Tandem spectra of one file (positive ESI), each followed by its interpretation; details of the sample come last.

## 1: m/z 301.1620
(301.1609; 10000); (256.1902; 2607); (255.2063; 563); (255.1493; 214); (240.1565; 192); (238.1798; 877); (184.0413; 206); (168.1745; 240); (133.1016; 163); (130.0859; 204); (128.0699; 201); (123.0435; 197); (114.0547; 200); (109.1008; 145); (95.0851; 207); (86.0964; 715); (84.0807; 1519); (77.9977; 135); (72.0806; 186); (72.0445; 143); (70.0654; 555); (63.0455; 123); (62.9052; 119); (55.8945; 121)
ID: Best ion formula, uncertain: C11H21N6O4+. The call may need more than this one scan. Observed at 2.8 min.

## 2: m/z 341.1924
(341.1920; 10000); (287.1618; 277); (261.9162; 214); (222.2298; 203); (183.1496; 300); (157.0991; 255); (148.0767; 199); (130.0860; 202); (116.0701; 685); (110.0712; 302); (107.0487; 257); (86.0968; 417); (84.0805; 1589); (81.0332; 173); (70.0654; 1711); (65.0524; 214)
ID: Precursor loses 3 H2O to 287.1618. Low-mass fragments fit 130.0860 C6H12NO2+, 116.0701 C5H10NO2+, 110.0712 C5H8N3+, 86.0968 C5H12N+, 84.0805 C5H10N+, 81.0332 C5H5O+, 70.0654 C4H8N+. Often a marker: 110.0712 (histidine immonium), 86.0968 (leucine or isoleucine immonium), 84.0805 (lysine or pipecolate immonium); isomers are possible. Ranked ion formulas (unconfirmed): C14H25N6O4+, score 0.35. Observed at 2.8 min.

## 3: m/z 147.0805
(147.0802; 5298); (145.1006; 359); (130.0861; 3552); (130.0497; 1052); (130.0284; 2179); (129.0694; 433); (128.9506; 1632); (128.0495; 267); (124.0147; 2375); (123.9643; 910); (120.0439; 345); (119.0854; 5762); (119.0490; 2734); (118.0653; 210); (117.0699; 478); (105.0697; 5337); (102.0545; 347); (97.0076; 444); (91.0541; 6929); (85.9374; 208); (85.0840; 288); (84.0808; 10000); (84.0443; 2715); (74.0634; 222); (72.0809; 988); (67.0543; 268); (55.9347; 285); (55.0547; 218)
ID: Precursor loses CO to 119.0854, C2H4 to 119.0490, C2H2O to 105.0697. Low-mass fragments fit 119.0854 C9H11+, 105.0697 C8H9+, 91.0541 C7H7+, 84.0808 C5H10N+, 72.0809 C4H10N+. Often a marker: 91.0541 (benzyl or tropylium), 84.0808 (lysine or pipecolate immonium); isomers are possible. Observed at 2.8 min.

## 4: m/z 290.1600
(290.1601; 10000) [C14H20N5O2+ (precursor)]; (272.1496; 524) [C14H18N5O+ (loss of H2O)]; (267.0885; 174); (253.2518; 99); (231.0974; 111); (230.8964; 97); (230.1752; 407); (226.1222; 134); (189.0638; 242) [C8H7N5O+•]; (188.0556; 226) [C8H6N5O+ (loss of C6H14O)]; (174.0772; 1077) [C8H8N5+ (loss of C6H12O2)]; (172.0620; 102) [C8H6N5+ (loss of C6H14O2)]; (161.0965; 138) [C11H13O+ (loss of C3H7N5O)]; (147.0801; 138) [C10H11O+ (loss of C4H9N5O)]; (145.1009; 172) [C11H13+ (loss of C3H7N5O2)]; (131.0852; 107) [C10H11+ (loss of C4H9N5O2)]; (130.0862; 121) [C6H12NO2+ (loss of C8H8N4)]; (123.0800; 116) [C8H11O+ (loss of C6H9N5O)]; (107.0487; 115) [C7H7O+ (loss of C7H13N5O)]; (95.0857; 121) [C7H11+ (loss of C7H9N5O2)]; (93.0695; 133) [C7H9+ (loss of C7H11N5O2)]; (88.0216; 141); (84.0808; 253) [C5H10N+]; (81.0700; 152) [C6H9+]; (80.0856; 113); (72.0810; 172) [C4H10N+]; (70.0654; 157) [C4H8N+]; (55.0547; 101) [C4H7+]
ID: Best ion formula, uncertain: C14H20N5O2+. A better scan would help confirm this. (p = 0.77). Observed at 2.8 min.

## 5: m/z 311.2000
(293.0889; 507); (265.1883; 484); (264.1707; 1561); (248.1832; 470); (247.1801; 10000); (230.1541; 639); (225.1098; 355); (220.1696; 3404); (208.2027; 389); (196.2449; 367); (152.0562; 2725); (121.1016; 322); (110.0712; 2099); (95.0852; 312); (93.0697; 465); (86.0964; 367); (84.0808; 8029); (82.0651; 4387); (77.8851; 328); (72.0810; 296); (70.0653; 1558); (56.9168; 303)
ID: Low-mass fragments fit 110.0712 C5H8N3+, 84.0808 C5H10N+, 82.0651 C5H8N+, 70.0653 C4H8N+. Often a marker: 110.0712 (histidine immonium), 84.0808 (lysine or pipecolate immonium), 70.0653 (proline immonium); isomers are possible. Observed at 2.8 min.

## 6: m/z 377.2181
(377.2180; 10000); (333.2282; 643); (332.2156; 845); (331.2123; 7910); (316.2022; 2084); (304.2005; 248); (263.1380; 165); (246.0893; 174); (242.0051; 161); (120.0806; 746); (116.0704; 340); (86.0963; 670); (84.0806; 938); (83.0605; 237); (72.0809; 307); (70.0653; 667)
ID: Precursor loses CH2O2 to 331.2123. Ranked ion formulas (unconfirmed): C19H29N4O4+, score 0.89. If right, neutral C19H28N4O4, [M+H]+. Under C19H29N4O4+: assigned ions: 333.2282 C18H29N4O2+, 331.2123 C18H27N4O2+, 316.2022 C18H26N3O2+, 120.0806 C8H10N+, 116.0704 C5H10NO2+, 86.0963 C5H12N+, 84.0806 C5H10N+, 70.0653 C4H8N+. Observed at 2.8 min.

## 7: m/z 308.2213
(308.2214; 10000) [C18H30NO3+ (precursor)]; (291.1941; 182) [C18H27O3+ (loss of NH3)]; (291.1577; 220); (291.1217; 171); (290.2120; 205) [C18H28NO2+ (loss of H2O)]; (264.1949; 316) [C16H26NO2+ (loss of C2H4O)]; (262.1266; 183); (222.1485; 906) [C13H20NO2+ (loss of C5H10O)]; (204.1375; 987) [C13H18NO+ (loss of C5H12O2)]; (149.0961; 173) [C10H13O+ (loss of C8H17NO2)]; (136.0617; 672); (131.0852; 176) [C10H11+ (loss of C8H19NO3)]; (123.0806; 184) [C8H11O+ (loss of C10H19NO2)]; (117.0690; 153) [C9H9+ (loss of C9H21NO3)]; (107.0490; 220) [C7H7O+]; (101.0594; 178) [C5H9O2+]; (100.0756; 148) [C5H10NO+]; (97.0652; 141) [C6H9O+]; (95.0851; 143) [C7H11+]; (93.0695; 213) [C7H9+]; (87.0441; 632) [C4H7O2+]; (86.0963; 141) [C5H12N+]; (84.0808; 867) [C5H10N+]; (81.0700; 197) [C6H9+]; (72.0811; 237) [C4H10N+]; (70.0653; 208) [C4H8N+]; (67.0544; 225) [C5H7+]; (55.0546; 206) [C4H7+]
ID: Ion formula C18H30NO3+; adduct and structure open. A better scan would help confirm this. (p = 0.98). Observed at 2.8 min.

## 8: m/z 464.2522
(464.2503; 10000) [C22H34N5O6+ (precursor)]; (436.8684; 467); (433.2843; 488); (427.2109; 444); (422.7417; 450); (418.2763; 435); (356.9827; 458); (327.0974; 384); (313.2401; 378); (287.9157; 491); (262.1168; 447); (234.1240; 1552) [C12H16N3O2+]; (213.1437; 404); (175.0870; 429) [C10H11N2O+]; (130.0493; 421) [C5H8NO3+]; (120.0806; 2474) [C8H10N+]; (116.0705; 703) [C5H10NO2+]; (110.0714; 365) [C5H8N3+]; (101.8783; 345); (86.0966; 2246) [C5H12N+]; (84.9233; 362); (84.0809; 568) [C5H10N+]; (72.0809; 649) [C4H10N+]; (70.0650; 450) [C4H8N+]
ID: Ion C22H34N5O6+, likely [M+H]+ of C22H33N5O6; structure open. A better scan would help confirm this. (p = 0.71). Observed at 2.8 min.
Chance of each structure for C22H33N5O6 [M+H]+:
CC(C)CC(NC(=O)C(Cc1ccccc1)NC(=O)C(N)CC(N)=O)C(=O)NC(C)C(=O)O (in silico): 0.08
CCC(C)C(NC(=O)C(Cc1ccccc1)NC(=O)C(N)CC(N)=O)C(=O)NC(C)C(=O)O (in silico): 0.04
something else: 0.88

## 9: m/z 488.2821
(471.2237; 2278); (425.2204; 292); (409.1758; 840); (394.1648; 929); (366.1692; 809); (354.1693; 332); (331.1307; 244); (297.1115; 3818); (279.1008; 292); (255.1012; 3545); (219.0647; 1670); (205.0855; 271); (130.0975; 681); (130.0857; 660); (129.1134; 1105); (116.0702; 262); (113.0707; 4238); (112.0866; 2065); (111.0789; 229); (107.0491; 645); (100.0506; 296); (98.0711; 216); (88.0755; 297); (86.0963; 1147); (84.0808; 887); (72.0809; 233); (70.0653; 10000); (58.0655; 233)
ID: Low-mass fragments fit 130.0975 C5H12N3O+, 129.1134 C5H13N4+, 113.0707 C5H9N2O+, 112.0866 C5H10N3+, 107.0491 C7H7O+, 86.0963 C5H12N+, 84.0808 C5H10N+, 70.0653 C4H8N+. Often a marker: 70.0653 (proline immonium); isomers are possible. Observed at 2.8 min.

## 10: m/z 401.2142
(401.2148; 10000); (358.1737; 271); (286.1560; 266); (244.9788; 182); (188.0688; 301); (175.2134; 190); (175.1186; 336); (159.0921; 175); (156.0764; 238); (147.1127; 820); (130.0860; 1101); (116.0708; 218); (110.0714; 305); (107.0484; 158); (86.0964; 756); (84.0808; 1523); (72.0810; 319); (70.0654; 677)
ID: Low-mass fragments fit 159.0921 C10H11N2+, 156.0764 C6H10N3O2+, 147.1127 C6H15N2O2+, 130.0860 C6H12NO2+, 116.0708 C5H10NO2+, 110.0714 C5H8N3+, 86.0964 C5H12N+, 84.0808 C5H10N+, 72.0810 C4H10N+, 70.0654 C4H8N+. Often a marker: 110.0714 (histidine immonium), 86.0964 (leucine or isoleucine immonium), 84.0808 (lysine or pipecolate immonium); isomers are possible. Ranked ion formulas (unconfirmed): C16H29N6O6+, score 0.08. Observed at 2.8 min.

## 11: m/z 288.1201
(288.1196; 10000) [C14H19NNaO4+ (precursor)]; (242.1746; 316); (216.9406; 231); (195.1377; 504) [C12H19O2+ (loss of C2NNaO2)]; (177.1269; 356) [C12H17O+ (loss of C2H2NNaO3)]; (170.0597; 455) [C11H8NO+ (loss of C3H11NaO3)]; (159.1165; 262) [C12H15+ (loss of C2H4NNaO4)]; (146.9012; 248); (140.0709; 316) [C7H10NO2+ (loss of C7H9NaO2)]; (135.0800; 268) [C9H11O+ (loss of C5H8NNaO3)]; (122.0580; 434) [C5H9NNaO+ (loss of C9H10O3)]; (121.1007; 256) [C9H13+ (loss of C5H6NNaO4)]; (121.0647; 245) [C8H9O+ (loss of C6H10NNaO3)]; (109.1011; 298) [C8H13+ (loss of C6H6NNaO4)]; (107.0854; 377) [C8H11+ (loss of C6H8NNaO4)]; (105.0700; 283) [C8H9+ (loss of C6H10NNaO4)]; (100.0756; 397) [C5H10NO+ (loss of C9H9NaO3)]; (97.0647; 2561) [C6H9O+ (loss of C8H10NNaO3)]; (93.0697; 410) [C7H9+ (loss of C7H10NNaO4)]; (86.0966; 301) [C5H12N+]; (85.0653; 258) [C5H9O+]; (84.0807; 576) [C5H10N+]; (83.0491; 264) [C5H7O+]; (81.0699; 562) [C6H9+]; (71.0493; 379) [C4H7O+]; (70.0653; 222) [C4H8N+]; (67.0545; 1002) [C5H7+]; (55.0546; 272) [C4H7+]
ID: Best ion formula, uncertain: C14H19NNaO4+. A better scan would help confirm this. (p = 0.73). Observed at 2.8 min.
Chance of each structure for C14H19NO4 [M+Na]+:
(4-nitrophenyl) octanoate, CCCCCCCC(=O)Oc1ccc([N+](=O)[O-])cc1: 0.18
CNC(=O)CC(C(=O)O)c1ccc(OC(C)C)cc1: 0.04
something else: 0.78

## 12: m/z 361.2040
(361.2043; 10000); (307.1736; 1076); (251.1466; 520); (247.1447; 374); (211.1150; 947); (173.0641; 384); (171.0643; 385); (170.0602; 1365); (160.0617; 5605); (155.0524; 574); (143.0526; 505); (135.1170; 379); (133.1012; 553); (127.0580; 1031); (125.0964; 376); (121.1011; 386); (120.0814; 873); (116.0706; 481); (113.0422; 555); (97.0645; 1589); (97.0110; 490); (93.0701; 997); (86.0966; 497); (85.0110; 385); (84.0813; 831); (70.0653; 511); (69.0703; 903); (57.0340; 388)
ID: Precursor loses 3 H2O to 307.1736. Low-mass fragments fit 160.0617 C7H6N5+, 135.1170 C10H15+, 133.1012 C10H13+, 125.0964 C8H13O+, 121.1011 C9H13+, 120.0814 C8H10N+, 116.0706 C5H10NO2+, 97.0645 C6H9O+, 93.0701 C7H9+, 86.0966 C5H12N+, 84.0813 C5H10N+, 70.0653 C4H8N+, 69.0703 C5H9+, 57.0340 C3H5O+. Often a marker: 120.0814 (phenylalanine immonium); isomers are possible. Observed at 2.8 min.

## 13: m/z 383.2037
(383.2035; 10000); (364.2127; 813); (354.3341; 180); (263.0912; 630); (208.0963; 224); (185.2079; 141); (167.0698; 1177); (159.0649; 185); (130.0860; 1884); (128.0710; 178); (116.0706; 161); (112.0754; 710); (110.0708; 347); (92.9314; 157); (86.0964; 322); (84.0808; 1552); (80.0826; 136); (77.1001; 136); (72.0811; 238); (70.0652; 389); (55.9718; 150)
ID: Low-mass fragments fit 130.0860 C6H12NO2+, 128.0710 C6H10NO2+, 116.0706 C5H10NO2+, 112.0754 C6H10NO+, 110.0708 C5H8N3+, 86.0964 C5H12N+, 84.0808 C5H10N+, 72.0811 C4H10N+, 70.0652 C4H8N+. Often a marker: 110.0708 (histidine immonium), 86.0964 (leucine or isoleucine immonium), 84.0808 (lysine or pipecolate immonium); isomers are possible. Observed at 2.9 min.

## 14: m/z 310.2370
(310.2369; 10000) [C18H32NO3+ (precursor)]; (292.1921; 497); (292.1548; 867); (291.1948; 715); (288.1790; 677); (269.0333; 1542); (265.1774; 807); (233.2513; 446); (194.1544; 472) [C12H20NO+ (loss of C6H12O2)]; (152.0563; 658); (137.0954; 540) [C9H13O+ (loss of C9H19NO2)]; (136.0756; 1980) [C8H10NO+ (loss of C10H22O2)]; (133.1007; 531) [C10H13+ (loss of C8H19NO3)]; (123.0809; 517) [C8H11O+ (loss of C10H21NO2)]; (120.0803; 665) [C8H10N+ (loss of C10H22O3)]; (110.0710; 1600); (109.0644; 434) [C7H9O+]; (107.0491; 844) [C7H7O+]; (95.0852; 666) [C7H11+]; (93.0698; 575) [C7H9+]; (84.0807; 1958) [C5H10N+]; (82.0653; 627) [C5H8N+]; (81.0700; 2179) [C6H9+]; (72.0811; 732) [C4H10N+]; (70.0653; 819) [C4H8N+]; (69.0699; 467) [C5H9+]
ID: Best ion formula, uncertain: C18H32NO3+. (p = 0.86). Observed at 2.9 min.

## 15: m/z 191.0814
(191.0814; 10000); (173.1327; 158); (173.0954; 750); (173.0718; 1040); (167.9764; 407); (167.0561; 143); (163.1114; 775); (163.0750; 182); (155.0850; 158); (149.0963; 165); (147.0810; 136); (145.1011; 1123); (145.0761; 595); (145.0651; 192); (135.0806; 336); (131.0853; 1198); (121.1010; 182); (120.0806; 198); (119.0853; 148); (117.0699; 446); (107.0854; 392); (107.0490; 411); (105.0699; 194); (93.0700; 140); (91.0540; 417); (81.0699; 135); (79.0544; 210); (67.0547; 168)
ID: Ion formula C10H11N2O2+; adduct and structure open. Possibly formed in the source. Observed at 2.9 min.

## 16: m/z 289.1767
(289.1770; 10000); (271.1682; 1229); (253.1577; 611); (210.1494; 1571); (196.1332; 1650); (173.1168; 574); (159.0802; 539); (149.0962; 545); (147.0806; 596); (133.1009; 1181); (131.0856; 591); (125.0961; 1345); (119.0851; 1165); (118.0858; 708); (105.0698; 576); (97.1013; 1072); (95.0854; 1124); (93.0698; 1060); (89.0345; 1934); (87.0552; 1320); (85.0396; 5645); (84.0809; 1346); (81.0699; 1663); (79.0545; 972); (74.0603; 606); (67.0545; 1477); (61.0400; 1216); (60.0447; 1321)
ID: Low-mass fragments fit 149.0962 C10H13O+, 133.1009 C10H13+, 125.0961 C8H13O+, 119.0851 C9H11+, 118.0858 C5H12NO2+, 105.0698 C8H9+, 97.1013 C7H13+, 95.0854 C7H11+, 93.0698 C7H9+, 87.0552 C3H7N2O+, 85.0396 C3H5N2O+, 84.0809 C5H10N+, 81.0699 C6H9+, 79.0545 C6H7+, 74.0603 C3H8NO+, 67.0545 C5H7+, 60.0447 C2H6NO+. Often a marker: 84.0809 (lysine or pipecolate immonium); isomers are possible. Observed at 2.9 min.

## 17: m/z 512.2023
(468.2123; 1371) [C25H30N3O6+ (loss of CO2)]; (371.1255; 5146); (353.1130; 3594) [C19H17N2O5+ (loss of C7H13NO3)]; (339.0972; 4749) [C18H15N2O5+ (loss of C8H15NO3)]; (327.1339; 10000) [C18H19N2O4+ (loss of C8H11NO4)]; (311.0997; 774); (309.1200; 778); (304.2748; 845); (299.1386; 3013) [C17H19N2O3+]; (295.1061; 774); (293.0916; 894) [C17H13N2O3+]; (287.1379; 5757) [C16H19N2O3+]; (267.1134; 1071) [C16H15N2O2+]; (265.1537; 680) [C14H21N2O3+]; (265.0958; 803) [C16H13N2O2+]; (224.2160; 623); (217.1344; 620); (195.9373; 764); (193.0638; 589) [C14H9O+]; (148.0755; 4514) [C9H10NO+]; (140.0702; 4224) [C7H10NO2+]; (120.0802; 634) [C8H10N+]; (110.0712; 2644) [C5H8N3+]; (86.0964; 1505) [C5H12N+]; (84.0811; 2734) [C5H10N+]; (72.0808; 898) [C4H10N+]; (70.0653; 2427) [C4H8N+]; (70.0453; 529)
ID: Best ion formula, uncertain: C26H30N3O8+. (p = 0.75). Observed at 2.9 min.

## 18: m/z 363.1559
(363.1560; 909) [C18H23N2O6+ (precursor)]; (345.1451; 1133) [C18H21N2O5+ (loss of H2O)]; (335.1610; 509) [C17H23N2O5+ (loss of CO)]; (317.1498; 564) [C17H21N2O4+ (loss of CH2O2)]; (303.1336; 859) [C16H19N2O4+ (loss of C2H4O2)]; (275.1393; 922) [C15H19N2O3+ (loss of C3H4O3)]; (257.1293; 247); (204.0310; 319); (195.0854; 587); (194.0809; 10000) [C10H12NO3+ (loss of C8H11NO3)]; (168.0656; 269); (166.0861; 3953) [C9H12NO2+ (loss of C9H11NO4)]; (152.0704; 5874) [C8H10NO2+]; (136.0758; 318); (124.0758; 270); (86.0964; 214); (84.0810; 769) [C5H10N+]; (70.0654; 224)
ID: Best ion formula, uncertain: C18H23N2O6+. (p = 0.50). Observed at 2.9 min.

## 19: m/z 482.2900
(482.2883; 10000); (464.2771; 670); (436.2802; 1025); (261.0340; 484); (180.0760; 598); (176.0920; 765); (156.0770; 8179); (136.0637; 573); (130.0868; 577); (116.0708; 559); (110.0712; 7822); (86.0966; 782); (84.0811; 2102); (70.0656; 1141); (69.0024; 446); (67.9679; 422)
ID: Low-mass fragments fit 130.0868 C6H12NO2+, 116.0708 C5H10NO2+, 110.0712 C5H8N3+, 86.0966 C5H12N+, 84.0811 C5H10N+, 70.0656 C4H8N+. Often a marker: 110.0712 (histidine immonium), 84.0811 (lysine or pipecolate immonium); isomers are possible. Observed at 2.9 min.

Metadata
Organism or sample type: Mus musculus
MS platform: Q Exactive
Material: stool
Extract: methanol-water (1:1)
Latitude and longitude as deposited: 42.06 N, 87.67 W
Sleep: ad libitum
Treatment: BBS (control)
Method: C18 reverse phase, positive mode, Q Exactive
Time: pre sleep deprivation
Strain: C57BL/6N
Project: ONR Primary - Stool
Keywords: sleep, GNPS, ONR, Stool, Metabolomics
